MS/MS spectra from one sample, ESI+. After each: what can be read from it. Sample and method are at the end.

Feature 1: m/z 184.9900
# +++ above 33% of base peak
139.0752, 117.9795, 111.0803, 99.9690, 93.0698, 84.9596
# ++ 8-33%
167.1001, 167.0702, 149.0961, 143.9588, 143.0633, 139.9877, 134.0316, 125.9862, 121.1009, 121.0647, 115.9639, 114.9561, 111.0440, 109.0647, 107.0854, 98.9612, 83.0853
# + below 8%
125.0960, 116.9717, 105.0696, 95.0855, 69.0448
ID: Reads as inorganic or metal-containing ion. A better scan would help confirm this. RT 321 s.

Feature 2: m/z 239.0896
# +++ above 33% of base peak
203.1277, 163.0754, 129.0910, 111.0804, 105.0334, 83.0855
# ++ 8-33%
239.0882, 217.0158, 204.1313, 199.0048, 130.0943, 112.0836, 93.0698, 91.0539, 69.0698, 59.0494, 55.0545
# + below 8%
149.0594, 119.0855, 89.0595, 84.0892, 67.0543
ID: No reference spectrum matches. No confident formula. Small ions: 129.0910 C7H13O2+, 111.0804 C7H11O+, 93.0698 C7H9+, 91.0539 C7H7+, 83.0855 C6H11+, 69.0698 C5H9+, 59.0494 C3H7O+, 55.0545 C4H7+. RT 320 s.

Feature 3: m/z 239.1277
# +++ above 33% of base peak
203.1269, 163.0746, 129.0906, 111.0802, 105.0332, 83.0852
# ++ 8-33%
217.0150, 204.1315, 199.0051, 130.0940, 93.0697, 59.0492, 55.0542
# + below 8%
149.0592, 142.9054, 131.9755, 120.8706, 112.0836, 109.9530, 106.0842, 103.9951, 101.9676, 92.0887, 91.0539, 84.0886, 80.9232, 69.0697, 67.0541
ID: Ion C13H19O4+, likely [M+H]+ of C13H18O4; structure open. RT 320 s.
Fragment ions: 55.0542 C4H7+ | 59.0492 C3H7O+ | 67.0541 C5H7+ | 69.0697 C5H9+ | 83.0852 C6H11+ | 91.0539 C7H7+ | 93.0697 C7H9+ | 105.0332 C7H5O+ | 111.0802 C7H11O+ | 129.0906 C7H13O2+ | 149.0592 C9H9O2+ loss of C4H10O2 | 163.0746 C10H11O2+ loss of C3H8O2

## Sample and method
The study covers: Bacteria, Fungi
Mass spectrometer: Q Exactive Plus
Preparation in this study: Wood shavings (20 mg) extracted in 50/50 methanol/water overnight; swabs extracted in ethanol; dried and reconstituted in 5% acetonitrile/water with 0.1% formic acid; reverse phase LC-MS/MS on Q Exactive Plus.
Material: wood shavings extract
Method: reverse phase LC-MS/MS, Q Exactive Plus
Extract: 50% methanol soak
Data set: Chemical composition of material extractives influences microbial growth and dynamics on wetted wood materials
Tags: metabolomics, built environment, wood
MassIVE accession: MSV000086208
